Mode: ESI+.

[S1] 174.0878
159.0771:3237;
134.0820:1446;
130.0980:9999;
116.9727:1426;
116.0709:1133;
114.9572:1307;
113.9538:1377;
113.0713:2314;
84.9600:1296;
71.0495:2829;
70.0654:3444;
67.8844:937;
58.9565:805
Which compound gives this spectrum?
Best ion formula, uncertain: C6H12N3O3+. tR 116 s.
Peak assignments: m/z 134.0820 C5H12NO3+ loss of CN2; m/z 130.0980 C5H12N3O+ loss of CO2; m/z 116.0709 C5H10NO2+ loss of CH2N2O; m/z 113.0713 C5H9N2O+ loss of CH3NO2; m/z 71.0495 C4H7O+; m/z 70.0654 C4H8N+
Chance of each structure for C6H11N3O3 [M+H]+: 2-oxoarginine, N=C(N)NCCCC(=O)C(=O)O, p=0.33; none of these, p=0.67

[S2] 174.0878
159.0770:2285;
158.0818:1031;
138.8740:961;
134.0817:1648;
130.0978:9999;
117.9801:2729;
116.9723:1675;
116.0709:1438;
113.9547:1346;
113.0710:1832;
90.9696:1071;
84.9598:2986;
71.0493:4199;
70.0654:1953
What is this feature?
Best ion formula, uncertain: C6H12N3O3+. tR 34 s.
Peak assignments: m/z 134.0817 C5H12NO3+ loss of CN2; m/z 130.0978 C5H12N3O+ loss of CO2; m/z 116.0709 C5H10NO2+ loss of CH2N2O; m/z 113.0710 C5H9N2O+ loss of CH3NO2; m/z 71.0493 C4H7O+; m/z 70.0654 C4H8N+
Chance of each structure for C6H11N3O3 [M+H]+: 2-oxoarginine, N=C(N)NCCCC(=O)C(=O)O, p=0.33; none of these, p=0.67

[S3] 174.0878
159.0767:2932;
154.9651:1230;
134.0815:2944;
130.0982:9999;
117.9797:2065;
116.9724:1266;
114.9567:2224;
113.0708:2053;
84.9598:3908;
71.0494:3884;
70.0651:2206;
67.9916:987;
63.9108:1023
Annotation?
Best ion formula, uncertain: C6H12N3O3+. tR 37 s.
Peak assignments: m/z 134.0815 C5H12NO3+ loss of CN2; m/z 130.0982 C5H12N3O+ loss of CO2; m/z 113.0708 C5H9N2O+ loss of CH3NO2; m/z 71.0494 C4H7O+; m/z 70.0651 C4H8N+
Chance of each structure for C6H11N3O3 [M+H]+: 2-oxoarginine, N=C(N)NCCCC(=O)C(=O)O, p=0.33; none of these, p=0.67

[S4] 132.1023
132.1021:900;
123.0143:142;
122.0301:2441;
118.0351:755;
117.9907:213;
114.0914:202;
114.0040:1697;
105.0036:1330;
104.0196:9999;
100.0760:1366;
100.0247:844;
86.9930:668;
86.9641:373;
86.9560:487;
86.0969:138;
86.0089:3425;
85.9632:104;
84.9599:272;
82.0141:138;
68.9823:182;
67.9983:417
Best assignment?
Ion C6H14NO2+, likely [M+H]+ of C6H13NO2; structure open. Much of the strong signal is not assigned to this ion. tR 169 s.

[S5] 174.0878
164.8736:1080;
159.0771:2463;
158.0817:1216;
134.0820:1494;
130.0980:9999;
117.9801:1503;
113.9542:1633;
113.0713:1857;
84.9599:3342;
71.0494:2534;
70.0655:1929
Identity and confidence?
Best ion formula, uncertain: C6H12N3O3+. tR 57 s.
Peak assignments: m/z 134.0820 C5H12NO3+ loss of CN2; m/z 130.0980 C5H12N3O+ loss of CO2; m/z 113.0713 C5H9N2O+ loss of CH3NO2; m/z 71.0494 C4H7O+; m/z 70.0655 C4H8N+
Chance of each structure for C6H11N3O3 [M+H]+: 2-oxoarginine, N=C(N)NCCCC(=O)C(=O)O, p=0.33; none of these, p=0.67

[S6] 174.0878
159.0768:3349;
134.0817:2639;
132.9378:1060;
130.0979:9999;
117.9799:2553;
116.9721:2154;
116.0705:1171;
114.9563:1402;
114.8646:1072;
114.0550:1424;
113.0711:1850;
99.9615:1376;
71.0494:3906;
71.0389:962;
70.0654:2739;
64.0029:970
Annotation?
Best ion formula, uncertain: C6H12N3O3+. tR 113 s.
Peak assignments: m/z 134.0817 C5H12NO3+ loss of CN2; m/z 130.0979 C5H12N3O+ loss of CO2; m/z 116.0705 C5H10NO2+ loss of CH2N2O; m/z 114.0550 C5H8NO2+ loss of CH4N2O; m/z 113.0711 C5H9N2O+ loss of CH3NO2; m/z 71.0494 C4H7O+; m/z 70.0654 C4H8N+
Chance of each structure for C6H11N3O3 [M+H]+: 2-oxoarginine, N=C(N)NCCCC(=O)C(=O)O, p=0.33; none of these, p=0.67

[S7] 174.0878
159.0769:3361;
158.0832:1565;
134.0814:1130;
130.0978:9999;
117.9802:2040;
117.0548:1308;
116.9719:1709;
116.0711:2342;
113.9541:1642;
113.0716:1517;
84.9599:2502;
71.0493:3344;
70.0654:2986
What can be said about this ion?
Best ion formula, uncertain: C6H12N3O3+. tR 86 s.
Peak assignments: m/z 134.0814 C5H12NO3+ loss of CN2; m/z 130.0978 C5H12N3O+ loss of CO2; m/z 117.0548 C5H9O3+ loss of CH3N3; m/z 116.0711 C5H10NO2+ loss of CH2N2O; m/z 113.0716 C5H9N2O+ loss of CH3NO2; m/z 71.0493 C4H7O+; m/z 70.0654 C4H8N+
Chance of each structure for C6H11N3O3 [M+H]+: 2-oxoarginine, N=C(N)NCCCC(=O)C(=O)O, p=0.33; none of these, p=0.67

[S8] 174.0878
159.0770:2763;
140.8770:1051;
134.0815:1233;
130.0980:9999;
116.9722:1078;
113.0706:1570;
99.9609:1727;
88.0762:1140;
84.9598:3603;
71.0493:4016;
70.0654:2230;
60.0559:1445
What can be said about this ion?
Best ion formula, uncertain: C6H12N3O3+. tR 54 s.
Peak assignments: m/z 134.0815 C5H12NO3+ loss of CN2; m/z 130.0980 C5H12N3O+ loss of CO2; m/z 113.0706 C5H9N2O+ loss of CH3NO2; m/z 88.0762 C4H10NO+ loss of C2H2N2O2; m/z 71.0493 C4H7O+; m/z 70.0654 C4H8N+
Chance of each structure for C6H11N3O3 [M+H]+: 2-oxoarginine, N=C(N)NCCCC(=O)C(=O)O, p=0.33; none of these, p=0.67

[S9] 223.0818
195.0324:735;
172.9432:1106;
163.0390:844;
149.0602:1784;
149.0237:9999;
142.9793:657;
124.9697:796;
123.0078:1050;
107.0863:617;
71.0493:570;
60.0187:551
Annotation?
Low-mass fragments fit 71.0493 C4H7O+. tR 134 s.

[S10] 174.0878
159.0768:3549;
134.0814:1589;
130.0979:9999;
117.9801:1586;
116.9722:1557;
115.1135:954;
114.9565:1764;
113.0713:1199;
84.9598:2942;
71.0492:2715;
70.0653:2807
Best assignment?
Best ion formula, uncertain: C6H12N3O3+. tR 47 s.
Peak assignments: m/z 134.0814 C5H12NO3+ loss of CN2; m/z 130.0979 C5H12N3O+ loss of CO2; m/z 113.0713 C5H9N2O+ loss of CH3NO2; m/z 71.0492 C4H7O+; m/z 70.0653 C4H8N+
Chance of each structure for C6H11N3O3 [M+H]+: 2-oxoarginine, N=C(N)NCCCC(=O)C(=O)O, p=0.33; none of these, p=0.67

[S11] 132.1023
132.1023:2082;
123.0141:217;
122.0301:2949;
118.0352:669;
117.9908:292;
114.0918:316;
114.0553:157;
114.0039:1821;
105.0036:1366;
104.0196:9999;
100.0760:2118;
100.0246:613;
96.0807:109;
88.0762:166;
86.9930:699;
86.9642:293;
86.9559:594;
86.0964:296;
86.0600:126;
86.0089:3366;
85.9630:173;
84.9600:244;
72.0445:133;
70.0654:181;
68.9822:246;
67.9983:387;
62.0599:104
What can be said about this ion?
Ion C6H14NO2+, likely [M+H]+ of C6H13NO2; structure open. Much of the strong signal is not assigned to this ion. tR 172 s.

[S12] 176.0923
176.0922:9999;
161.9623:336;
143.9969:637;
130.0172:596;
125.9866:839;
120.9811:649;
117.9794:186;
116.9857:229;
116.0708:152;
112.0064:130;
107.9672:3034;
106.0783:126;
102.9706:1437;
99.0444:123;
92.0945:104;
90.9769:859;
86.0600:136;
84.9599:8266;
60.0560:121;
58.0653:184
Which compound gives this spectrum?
Best ion formula, uncertain: C7H14NO4+. The call may need more than this one scan. Much of the strong signal is not assigned to this ion. tR 172 s.

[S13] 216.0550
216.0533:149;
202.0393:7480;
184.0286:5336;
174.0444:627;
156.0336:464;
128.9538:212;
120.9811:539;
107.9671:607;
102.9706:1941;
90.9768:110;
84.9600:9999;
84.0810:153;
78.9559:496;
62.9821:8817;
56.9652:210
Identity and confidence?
Likely calcium adduct ion: CaC7H14NO4+. tR 166 s.

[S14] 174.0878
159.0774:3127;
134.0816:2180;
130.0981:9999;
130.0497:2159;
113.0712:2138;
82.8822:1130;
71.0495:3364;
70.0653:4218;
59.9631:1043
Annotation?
Best ion formula, uncertain: C6H12N3O3+. tR 133 s.
Peak assignments: m/z 134.0816 C5H12NO3+ loss of CN2; m/z 130.0981 C5H12N3O+ loss of CO2; m/z 130.0497 C5H8NO3+ loss of CH4N2; m/z 113.0712 C5H9N2O+ loss of CH3NO2; m/z 71.0495 C4H7O+; m/z 70.0653 C4H8N+
Chance of each structure for C6H11N3O3 [M+H]+: 2-oxoarginine, N=C(N)NCCCC(=O)C(=O)O, p=0.33; none of these, p=0.67

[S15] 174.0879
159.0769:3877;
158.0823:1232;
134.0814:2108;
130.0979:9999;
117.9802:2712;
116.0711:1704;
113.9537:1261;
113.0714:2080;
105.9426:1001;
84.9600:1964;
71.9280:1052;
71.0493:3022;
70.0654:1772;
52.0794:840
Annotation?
Best ion formula, uncertain: C6H12N3O3+. tR 67 s.
Peak assignments: m/z 134.0814 C5H12NO3+ loss of CN2; m/z 130.0979 C5H12N3O+ loss of CO2; m/z 116.0711 C5H10NO2+ loss of CH2N2O; m/z 113.0714 C5H9N2O+ loss of CH3NO2; m/z 71.0493 C4H7O+; m/z 70.0654 C4H8N+
Chance of each structure for C6H11N3O3 [M+H]+: 2-oxoarginine, N=C(N)NCCCC(=O)C(=O)O, p=0.33; none of these, p=0.67

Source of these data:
MS platform: Q Exactive
Preparation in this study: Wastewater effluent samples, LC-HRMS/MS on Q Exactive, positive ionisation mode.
Material: wastewater effluent
Method: positive mode LC-MS/MS Q Exactive
Data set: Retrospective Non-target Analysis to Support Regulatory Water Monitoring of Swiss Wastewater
